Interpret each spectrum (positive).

{"title": "F1", "precursorMz": 352.1866, "precursorCharge": "1+", "msms": [[136.076, 10000, "C8H10NO+"], [235.144, 5747, "C13H19N2O2+"], [72.081, 3081, "C4H10N+"], [86.097, 2111, "C5H12N+"], [84.081, 1532, "C5H10N+"], [129.102, 1394], [70.065, 1215, "C4H8N+"], [263.139, 1076, "C14H19N2O3+ (C3H7NO2 lost)"], [142.048, 1057], [236.148, 882], [137.079, 854], [189.123, 720, "C8H17N2O3+"], [120.081, 699, "C8H10N+"], [122.097, 684, "C8H12N+"], [84.045, 591, "C4H6NO+"], [105.070, 540, "C8H9+"], [110.071, 539, "C5H8N3+"], [130.050, 445, "C5H8NO3+"], [74.060, 399], [282.142, 321], [267.134, 318], [147.077, 313]]}
Call: [M+H]+ of C17H25N3O5; a weak lead is Tyr-Val-Ala, CC(NC(=O)C(NC(=O)C(N)Cc1ccc(O)cc1)C(C)C)C(=O)O or something close to it. Estimated probability 0.52. RT = 0.7 min.
Candidates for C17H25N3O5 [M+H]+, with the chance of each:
- Tyr-Val-Ala, CC(NC(=O)C(NC(=O)C(N)Cc1ccc(O)cc1)C(C)C)C(=O)O (0.13)
- Tyr-Ala-Val, CC(NC(=O)C(N)Cc1ccc(O)cc1)C(=O)NC(C(=O)O)C(C)C (0.12)
- Val-Tyr-Ala, CC(NC(=O)C(Cc1ccc(O)cc1)NC(=O)C(N)C(C)C)C(=O)O (0.03)
- not listed (0.72)

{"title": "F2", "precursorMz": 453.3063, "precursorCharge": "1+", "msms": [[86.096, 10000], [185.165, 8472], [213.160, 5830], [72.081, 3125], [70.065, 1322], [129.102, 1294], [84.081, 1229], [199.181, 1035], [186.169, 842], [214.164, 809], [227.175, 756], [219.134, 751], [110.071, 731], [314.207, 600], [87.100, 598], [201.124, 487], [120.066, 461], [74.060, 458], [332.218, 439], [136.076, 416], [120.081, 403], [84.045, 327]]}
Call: Fragments with one fitting formula: 110.071 C5H8N3+, 86.096 C5H12N+, 84.081 C5H10N+, 72.081 C4H10N+, 70.065 C4H8N+. No formula scored well. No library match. RT = 0.7 min

{"title": "F3", "precursorMz": 340.1477, "precursorCharge": "1+", "msms": [[120.081, 10000, "C8H10N+"], [166.086, 8535, "C9H12NO2+"], [147.077, 6641, "C5H11N2O3+"], [70.065, 6270, "C4H8N+"], [226.080, 4854, "C7H13N3NaO4+"], [129.066, 4216, "C5H9N2O2+"], [175.072, 4028, "C6H11N2O4+"], [86.096, 3970, "C5H12N+"], [84.081, 3777, "C5H10N+"], [102.055, 3755, "C4H8NO2+"], [60.045, 3201, "C2H6NO+"], [129.102, 2593], [110.071, 2546, "C5H8N3+"], [72.081, 2209, "C4H10N+"], [84.045, 2139, "C4H6NO+"], [253.118, 1641, "C12H17N2O4+ (CH6NNaO2 lost)"], [136.076, 1362, "C8H10NO+"], [121.084, 1278], [227.084, 903], [211.105, 742, "C8H16N2NaO3+"], [207.113, 684, "C11H15N2O2+"], [340.148, 626, "C13H23N3NaO6+ (precursor)"], [74.060, 619, "C3H8NO+"], [71.069, 608], [235.108, 605, "C12H15N2O3+"], [322.140, 587], [167.089, 577], [156.077, 576, "C6H10N3O2+"], [284.178, 575], [165.055, 575, "C9H9O3+"], [70.029, 529, "C3H4NO+"], [56.050, 522, "C3H6N+"], [91.890, 517], [172.041, 514], [91.888, 508], [183.123, 502]]}
Call: Tentative composition C13H23N3NaO6+. This ion alone may not settle the call. Estimated probability 0.76. RT = 1.0 min

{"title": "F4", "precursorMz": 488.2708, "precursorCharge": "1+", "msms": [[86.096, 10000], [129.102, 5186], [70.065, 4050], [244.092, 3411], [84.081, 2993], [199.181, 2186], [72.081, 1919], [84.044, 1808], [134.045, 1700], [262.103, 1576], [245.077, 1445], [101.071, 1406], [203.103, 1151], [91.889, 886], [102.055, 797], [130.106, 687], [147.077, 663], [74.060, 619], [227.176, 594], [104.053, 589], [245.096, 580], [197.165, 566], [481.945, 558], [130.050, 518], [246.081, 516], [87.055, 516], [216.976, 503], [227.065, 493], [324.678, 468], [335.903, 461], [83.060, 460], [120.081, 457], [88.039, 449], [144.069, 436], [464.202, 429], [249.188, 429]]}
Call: Fragments with one fitting formula: 147.077 C5H11N2O3+, 130.050 C5H8NO3+, 102.055 C4H8NO2+, 101.071 C4H9N2O+, 87.055 C3H7N2O+, 86.096 C5H12N+, 84.081 C5H10N+, 84.044 C4H6NO+, 74.060 C3H8NO+, 72.081 C4H10N+, 70.065 C4H8N+. No formula scored well. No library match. RT = 1.2 min

{"title": "F5", "precursorMz": 423.2619, "precursorCharge": "1+", "msms": [[129.102, 10000], [86.096, 4609, "C5H12N+"], [84.081, 3884, "C5H10N+"], [70.065, 3438, "C4H8N+"], [136.076, 2394, "C8H10NO+"], [72.081, 1847, "C4H10N+"], [130.106, 933], [110.071, 886, "C5H8N3+"], [292.165, 798, "C15H22N3O3+"], [84.044, 751, "C4H6NO+"], [120.081, 715, "C8H10N+"], [182.082, 593, "C9H12NO3+"], [213.123, 468, "C10H17N2O3+"], [102.055, 453, "C4H8NO2+"], [74.060, 433, "C3H8NO+"], [260.197, 397], [247.144, 388], [56.050, 336], [88.039, 317]]}
Call: [M+H]+ of C21H34N4O5; a weak lead is Lys-Leu-Tyr, CC(C)CC(NC(=O)C(N)CCCCN)C(=O)NC(Cc1ccc(O)cc1)C(=O)O or something close to it. Estimated probability 0.52. RT = 2.1 min.
Candidates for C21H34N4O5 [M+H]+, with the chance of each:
- Lys-Leu-Tyr, CC(C)CC(NC(=O)C(N)CCCCN)C(=O)NC(Cc1ccc(O)cc1)C(=O)O (0.24)
- Lys-Ile-Tyr, CCC(C)C(NC(=O)C(N)CCCCN)C(=O)NC(Cc1ccc(O)cc1)C(=O)O (0.13)
- Leu-Lys-Tyr, CC(C)CC(N)C(=O)NC(CCCCN)C(=O)NC(Cc1ccc(O)cc1)C(=O)O (0.11)
- not listed (0.52)

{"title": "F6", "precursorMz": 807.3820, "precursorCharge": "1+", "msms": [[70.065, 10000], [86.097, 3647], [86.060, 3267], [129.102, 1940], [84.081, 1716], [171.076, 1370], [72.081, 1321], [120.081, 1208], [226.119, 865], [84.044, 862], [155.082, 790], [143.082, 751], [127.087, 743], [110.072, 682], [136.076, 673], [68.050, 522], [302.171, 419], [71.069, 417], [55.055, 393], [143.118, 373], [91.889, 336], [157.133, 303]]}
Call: Fragments with one fitting formula: 171.076 C7H11N2O3+, 155.082 C7H11N2O2+, 143.082 C6H11N2O2+, 136.076 C8H10NO+, 127.087 C6H11N2O+, 120.081 C8H10N+, 86.097 C5H12N+, 86.060 C4H8NO+, 84.081 C5H10N+, 84.044 C4H6NO+, 72.081 C4H10N+, 70.065 C4H8N+, 68.050 C4H6N+. No formula scored well. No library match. RT = 2.6 min

{"title": "F7", "precursorMz": 647.2801, "precursorCharge": "1+", "msms": [[70.065, 10000, "C4H8N+"], [86.096, 7573, "C5H12N+"], [72.081, 3311, "C4H10N+"], [86.060, 2881, "C4H8NO+"], [84.081, 2275, "C5H10N+"], [120.081, 2129, "C8H10N+"], [129.102, 2061], [110.071, 1709, "C5H8N3+"], [171.076, 1626, "C7H11N2O3+"], [143.082, 1265, "C6H11N2O2+"], [84.045, 1145, "C4H6NO+"], [302.172, 965], [136.076, 839, "C8H10NO+"], [143.118, 613, "C7H15N2O+"], [155.082, 585, "C7H11N2O2+"], [68.050, 585, "C4H6N+"], [87.100, 578], [183.150, 568, "C10H19N2O+"], [171.113, 538, "C8H15N2O2+"], [159.077, 533, "C6H11N2O3+"], [169.134, 489, "C9H17N2O+"], [130.050, 452, "C5H8NO3+"], [392.735, 425], [132.102, 423, "C6H14NO2+"], [91.889, 413], [102.055, 391], [346.716, 388], [165.055, 385], [56.050, 377], [226.118, 376], [175.813, 368], [344.795, 363], [349.328, 359], [272.805, 351], [110.953, 334], [153.932, 334]]}
Call: [M+Na]+ of C31H40N6O8; a weak lead is NC(=O)CCC(NC(=O)C(N)Cc1ccccc1)C(=O)N1CCCC1C(=O)NC(CO)C(=O)NC(Cc1ccccc1)C(=O)O or something close to it. This ion alone may not settle the call. Estimated probability 0.56. RT = 2.8 min

{"title": "F8", "precursorMz": 588.3144, "precursorCharge": "1+", "msms": [[286.069, 10000, "C8H17NO8P+"], [86.060, 2654, "C4H8NO+"], [109.029, 2419, "C6H5O2+"], [98.984, 2262, "H4O4P+"], [62.060, 1967, "C2H8NO+"], [268.058, 1710, "C8H15NO7P+"], [243.027, 1541, "C6H12O8P+"], [225.016, 1302, "C6H10O7P+"], [207.005, 1168, "C6H8O6P+"], [171.006, 995, "C3H8O6P+"], [142.026, 981, "C2H9NO4P+"], [127.039, 926, "C6H7O3+"], [184.164, 874], [261.895, 817], [124.878, 814], [154.943, 750], [171.936, 710], [257.167, 696], [104.918, 667]]}
Call: Tentative composition C25H51NO12P+. Estimated probability 0.71. RT = 4.6 min

{"title": "F9", "precursorMz": 616.3450, "precursorCharge": "1+", "msms": [[286.069, 10000, "C8H17NO8P+"], [98.984, 2471, "H4O4P+"], [86.060, 2389, "C4H8NO+"], [62.060, 2239, "C2H8NO+"], [109.029, 1927, "C6H5O2+"], [207.005, 1927, "C6H8O6P+"], [268.058, 1827, "C8H15NO7P+"], [243.026, 1489, "C6H12O8P+"], [225.016, 1316, "C6H10O7P+"], [313.274, 1239, "C19H37O3+"], [287.072, 1154], [184.037, 950, "C4H11NO5P+"], [171.005, 720, "C3H8O6P+"], [127.039, 706, "C6H7O3+"], [152.071, 685, "C8H10NO2+"], [142.027, 572, "C2H9NO4P+"], [166.027, 490, "C4H9NO4P+"], [250.047, 460, "C8H13NO6P+"], [81.034, 447, "C5H5O+"], [314.277, 339], [556.687, 328], [134.060, 325], [282.280, 314]]}
Call: C27H55NO12P+; most likely C27H54NO12P as [M+H]+. No structure assigned. Estimated probability 0.84. RT = 5.0 min.
Candidates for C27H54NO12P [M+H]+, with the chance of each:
- CCCCCCCCCCCCCCCC(=O)OCC(O)COC1OC(COP(=O)(O)OCCN)C(O)C(O)C1O (in silico) (0.17)
- not listed (0.83)

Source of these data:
Organism or sample type: Ruminococcus gnavus
Instrument: Q Exactive
Preparation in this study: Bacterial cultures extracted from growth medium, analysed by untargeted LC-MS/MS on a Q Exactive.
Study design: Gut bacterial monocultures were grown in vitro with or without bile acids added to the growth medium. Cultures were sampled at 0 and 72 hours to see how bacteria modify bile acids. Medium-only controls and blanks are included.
This injection: time: 72 h; treatment: no bile acids (control); material: bacterial culture; strain: G025152275 | Mediterraneibacter gnavus ATCC 29149
Title: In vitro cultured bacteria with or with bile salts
